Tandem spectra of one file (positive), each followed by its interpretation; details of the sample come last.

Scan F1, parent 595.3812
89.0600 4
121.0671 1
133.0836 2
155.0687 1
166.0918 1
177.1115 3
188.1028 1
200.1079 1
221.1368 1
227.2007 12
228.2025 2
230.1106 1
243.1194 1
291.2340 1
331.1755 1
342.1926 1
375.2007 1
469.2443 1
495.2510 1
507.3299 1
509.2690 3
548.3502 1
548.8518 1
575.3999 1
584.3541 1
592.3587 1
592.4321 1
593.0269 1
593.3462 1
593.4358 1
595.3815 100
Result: [M+Na]+ of C31H56O9; best candidate, uncertain: CCCCCCCCCc1ccc(OCCOCCOCCOCCOCCOCCOCCOCCO)cc1. Another ion of the same compound would help confirm this. Estimated probability 0.64. Observed at 6.5 min.

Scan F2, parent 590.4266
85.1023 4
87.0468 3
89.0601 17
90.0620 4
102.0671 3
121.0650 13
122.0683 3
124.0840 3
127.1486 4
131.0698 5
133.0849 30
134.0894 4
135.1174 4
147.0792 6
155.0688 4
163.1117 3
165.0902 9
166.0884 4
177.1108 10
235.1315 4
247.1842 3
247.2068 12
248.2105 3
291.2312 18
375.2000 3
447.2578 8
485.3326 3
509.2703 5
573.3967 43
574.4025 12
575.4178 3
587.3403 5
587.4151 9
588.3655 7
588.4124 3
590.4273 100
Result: Mass differences fit NH3 to 573.3967. Main product ions: 573.3967 C31H57O9+, 291.2312 C19H31O2+, 165.0902 C10H13O2+, 121.0650 C8H9O+. [M+NH4]+ of C31H56O9; a weak lead is CCCCCCCCCc1ccc(OCCOCCOCCOCCOCCOCCOCCOCCO)cc1 or something close to it. Estimated probability 0.50. Observed at 6.5 min.
Ranked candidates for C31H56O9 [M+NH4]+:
  CCCCCCC(C)(C)c1ccc(OCCOCCOCCOCCOCCOCCOCCOCCO)cc1: 0.19
  CCCCCCCCCc1ccc(OCCOCCOCCOCCOCCOCCOCCOCCO)cc1: 0.18
  something else: 0.63

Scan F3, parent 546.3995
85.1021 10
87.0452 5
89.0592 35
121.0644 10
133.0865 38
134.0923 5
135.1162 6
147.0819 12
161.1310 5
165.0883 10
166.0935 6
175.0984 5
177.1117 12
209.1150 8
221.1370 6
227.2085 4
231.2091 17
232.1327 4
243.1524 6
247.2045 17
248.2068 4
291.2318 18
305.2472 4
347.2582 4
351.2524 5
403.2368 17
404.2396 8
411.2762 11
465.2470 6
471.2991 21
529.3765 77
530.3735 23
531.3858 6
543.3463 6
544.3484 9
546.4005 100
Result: Composition C29H56NO8+; not identified further. This scan alone may not settle the call. Observed at 6.5 min.

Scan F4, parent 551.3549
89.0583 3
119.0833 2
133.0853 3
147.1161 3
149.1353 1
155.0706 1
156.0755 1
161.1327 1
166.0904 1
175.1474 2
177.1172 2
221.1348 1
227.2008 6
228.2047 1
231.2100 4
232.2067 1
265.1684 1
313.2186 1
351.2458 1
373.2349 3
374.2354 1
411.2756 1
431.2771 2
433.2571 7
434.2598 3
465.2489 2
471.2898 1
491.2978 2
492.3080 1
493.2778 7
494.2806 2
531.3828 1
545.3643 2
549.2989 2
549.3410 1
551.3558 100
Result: Best ion formula, uncertain: C29H52NaO8+. Another ion of the same compound would help confirm this. Estimated probability 0.53. Observed at 6.6 min.

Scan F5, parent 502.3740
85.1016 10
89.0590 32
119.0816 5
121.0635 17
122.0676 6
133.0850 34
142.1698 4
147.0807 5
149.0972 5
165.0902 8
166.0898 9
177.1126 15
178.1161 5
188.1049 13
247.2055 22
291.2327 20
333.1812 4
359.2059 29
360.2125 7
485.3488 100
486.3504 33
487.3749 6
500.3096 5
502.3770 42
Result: Mass differences fit NH3 to 485.3488. Main product ions: 485.3488 C27H49O7+, 359.2059 C18H31O7+. C27H52NO7+; most likely C27H48O7 as [M+NH4]+. No structure assigned. Estimated probability 0.85. Observed at 6.6 min.
Ranked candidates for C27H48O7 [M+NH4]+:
  CCCCCCC(C)(C)c1ccc(OCCOCCOCCOCCOCCOCCO)cc1: 0.13
  CCCCCCCCCc1ccc(OCCOCCOCCOCCOCCOCCO)cc1: 0.12
  something else: 0.75

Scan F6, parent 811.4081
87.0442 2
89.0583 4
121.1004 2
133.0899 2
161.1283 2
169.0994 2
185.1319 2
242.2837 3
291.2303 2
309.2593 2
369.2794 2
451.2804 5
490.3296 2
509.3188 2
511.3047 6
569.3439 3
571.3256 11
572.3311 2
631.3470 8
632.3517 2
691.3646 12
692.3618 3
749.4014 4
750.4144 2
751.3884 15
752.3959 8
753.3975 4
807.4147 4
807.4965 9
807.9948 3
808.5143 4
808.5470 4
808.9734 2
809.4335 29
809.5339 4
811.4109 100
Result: Mass differences fit C2H4O2 to 751.3884, C6H12O6 to 631.3470. Best ion formula, uncertain: C39H64NaO16+. This scan alone may not settle the call. Estimated probability 0.78. Observed at 6.6 min.

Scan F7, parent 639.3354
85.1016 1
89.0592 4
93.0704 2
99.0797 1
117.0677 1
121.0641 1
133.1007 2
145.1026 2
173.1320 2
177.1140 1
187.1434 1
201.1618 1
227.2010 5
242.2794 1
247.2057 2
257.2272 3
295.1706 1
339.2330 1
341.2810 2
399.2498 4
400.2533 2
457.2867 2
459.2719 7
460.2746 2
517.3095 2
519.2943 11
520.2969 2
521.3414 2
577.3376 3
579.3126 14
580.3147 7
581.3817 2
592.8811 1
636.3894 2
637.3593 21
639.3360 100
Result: Mass differences fit C2H4O2 to 579.3126, C6H12O6 to 459.2719. Best ion formula, uncertain: C31H52NaO12+. This scan alone may not settle the call. Estimated probability 0.79. Observed at 6.6 min.

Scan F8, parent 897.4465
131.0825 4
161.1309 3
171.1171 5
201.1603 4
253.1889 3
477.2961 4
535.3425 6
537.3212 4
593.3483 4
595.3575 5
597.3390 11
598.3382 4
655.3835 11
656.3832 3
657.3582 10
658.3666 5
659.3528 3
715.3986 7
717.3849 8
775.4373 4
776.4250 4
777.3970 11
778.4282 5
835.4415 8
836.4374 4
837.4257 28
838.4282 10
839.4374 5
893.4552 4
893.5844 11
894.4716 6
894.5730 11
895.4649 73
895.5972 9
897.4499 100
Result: Mass differences fit C2H4O2 to 837.4257, C6H12O6 to 717.3849. Best ion formula, uncertain: C43H70NaO18+. This scan alone may not settle the call. Observed at 6.6 min.

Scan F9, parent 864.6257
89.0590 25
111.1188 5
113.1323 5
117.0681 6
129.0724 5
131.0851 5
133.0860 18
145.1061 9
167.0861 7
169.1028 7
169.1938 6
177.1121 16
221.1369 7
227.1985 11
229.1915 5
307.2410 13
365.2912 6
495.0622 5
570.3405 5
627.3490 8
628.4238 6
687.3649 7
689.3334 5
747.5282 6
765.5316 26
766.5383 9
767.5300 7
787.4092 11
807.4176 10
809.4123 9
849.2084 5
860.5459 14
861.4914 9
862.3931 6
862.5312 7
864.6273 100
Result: Best ion formula, uncertain: C42H90NO16+. This scan alone may not settle the call. Observed at 6.6 min.

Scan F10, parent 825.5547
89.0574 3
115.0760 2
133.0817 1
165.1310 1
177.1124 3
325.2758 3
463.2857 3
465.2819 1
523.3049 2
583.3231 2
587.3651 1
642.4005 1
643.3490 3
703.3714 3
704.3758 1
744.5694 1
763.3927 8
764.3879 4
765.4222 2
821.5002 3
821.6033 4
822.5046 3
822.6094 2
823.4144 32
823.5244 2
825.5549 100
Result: Best ion formula, uncertain: C40H82NaO15+. Another ion of the same compound would help confirm this. Observed at 6.6 min.

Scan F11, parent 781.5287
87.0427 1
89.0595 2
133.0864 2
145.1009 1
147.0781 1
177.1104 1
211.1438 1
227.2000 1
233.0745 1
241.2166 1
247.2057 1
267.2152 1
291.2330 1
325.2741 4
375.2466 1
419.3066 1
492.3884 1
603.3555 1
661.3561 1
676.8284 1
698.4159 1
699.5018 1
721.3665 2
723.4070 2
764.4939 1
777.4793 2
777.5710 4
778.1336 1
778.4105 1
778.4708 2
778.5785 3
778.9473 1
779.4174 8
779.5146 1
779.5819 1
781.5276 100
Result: Best ion formula, uncertain: C38H78NaO14+. Another ion of the same compound would help confirm this. Observed at 6.6 min.

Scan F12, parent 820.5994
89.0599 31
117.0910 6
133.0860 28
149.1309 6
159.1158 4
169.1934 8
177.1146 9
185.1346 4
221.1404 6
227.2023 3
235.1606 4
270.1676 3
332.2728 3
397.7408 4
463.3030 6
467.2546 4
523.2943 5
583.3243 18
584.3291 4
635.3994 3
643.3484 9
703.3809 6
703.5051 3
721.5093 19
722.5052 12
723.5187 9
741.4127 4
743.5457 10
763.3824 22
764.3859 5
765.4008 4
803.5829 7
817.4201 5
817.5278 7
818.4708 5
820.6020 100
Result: Peaks explained: 722.5052 C37H72NO12+, 721.5093 C38H73O12+, 89.0599 C4H9O2+. Best ion formula, uncertain: C40H86NO15+. Observed at 6.6 min.

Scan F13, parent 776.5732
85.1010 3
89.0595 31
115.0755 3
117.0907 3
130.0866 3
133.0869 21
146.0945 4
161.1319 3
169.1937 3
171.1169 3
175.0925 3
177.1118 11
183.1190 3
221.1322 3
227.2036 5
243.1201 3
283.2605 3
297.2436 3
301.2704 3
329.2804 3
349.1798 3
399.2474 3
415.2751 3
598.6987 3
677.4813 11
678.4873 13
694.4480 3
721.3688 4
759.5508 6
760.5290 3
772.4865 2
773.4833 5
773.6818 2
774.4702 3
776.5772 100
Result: C38H82NO14+; most likely C38H78O14 as [M+NH4]+. No structure assigned. Estimated probability 0.70. Observed at 6.6 min.
Ranked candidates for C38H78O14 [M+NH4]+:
  CCCCCCCCCCCCOCCOCCOCCOCCOCCOCCOCCOCCOCCOCCOCCOCCOCCO: 0.29
  something else: 0.71

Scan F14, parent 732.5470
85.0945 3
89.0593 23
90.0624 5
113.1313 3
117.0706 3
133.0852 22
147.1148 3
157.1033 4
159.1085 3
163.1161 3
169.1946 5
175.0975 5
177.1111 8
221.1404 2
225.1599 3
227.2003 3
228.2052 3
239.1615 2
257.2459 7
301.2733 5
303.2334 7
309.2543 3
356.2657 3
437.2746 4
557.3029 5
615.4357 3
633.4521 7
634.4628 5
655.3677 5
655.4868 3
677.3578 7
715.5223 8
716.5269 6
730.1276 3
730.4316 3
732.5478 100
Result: Mass differences fit NH3 to 715.5223. Fragments: 715.5223 C36H75O13+, 89.0593 C4H9O2+. C36H78NO13+; most likely C36H74O13 as [M+NH4]+. No structure assigned. Estimated probability 0.74. Observed at 6.6 min.
Ranked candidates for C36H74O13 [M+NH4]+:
  CCCCCCCCCCCCOCCOCCOCCOCCOCCOCCOCCOCCOCCOCCOCCOCCO: 0.45
  something else: 0.55

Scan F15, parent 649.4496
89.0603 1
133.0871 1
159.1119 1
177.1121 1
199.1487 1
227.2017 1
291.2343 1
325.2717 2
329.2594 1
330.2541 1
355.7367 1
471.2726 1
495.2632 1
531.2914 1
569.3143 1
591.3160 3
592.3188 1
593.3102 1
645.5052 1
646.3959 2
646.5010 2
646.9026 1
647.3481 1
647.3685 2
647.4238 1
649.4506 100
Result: Best ion formula, uncertain: C32H66NaO11+. This scan alone may not settle the call. Observed at 6.7 min.

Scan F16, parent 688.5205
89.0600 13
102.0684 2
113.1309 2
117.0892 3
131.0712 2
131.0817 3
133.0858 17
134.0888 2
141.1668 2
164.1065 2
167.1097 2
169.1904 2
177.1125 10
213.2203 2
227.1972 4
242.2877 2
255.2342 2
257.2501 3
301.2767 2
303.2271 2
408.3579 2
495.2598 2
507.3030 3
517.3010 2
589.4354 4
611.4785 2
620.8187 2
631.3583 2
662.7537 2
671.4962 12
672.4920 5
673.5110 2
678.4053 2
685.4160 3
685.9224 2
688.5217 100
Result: Best ion formula, uncertain: C34H74NO12+. Estimated probability 0.77. Observed at 6.7 min.

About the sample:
Organism: Homo sapiens
Acquired on: maXis
Study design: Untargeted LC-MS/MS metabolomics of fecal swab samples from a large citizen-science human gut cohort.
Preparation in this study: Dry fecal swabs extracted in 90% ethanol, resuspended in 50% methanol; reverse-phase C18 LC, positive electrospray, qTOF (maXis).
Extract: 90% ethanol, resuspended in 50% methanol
Material: feces
Study: AmericanGut3K dataset
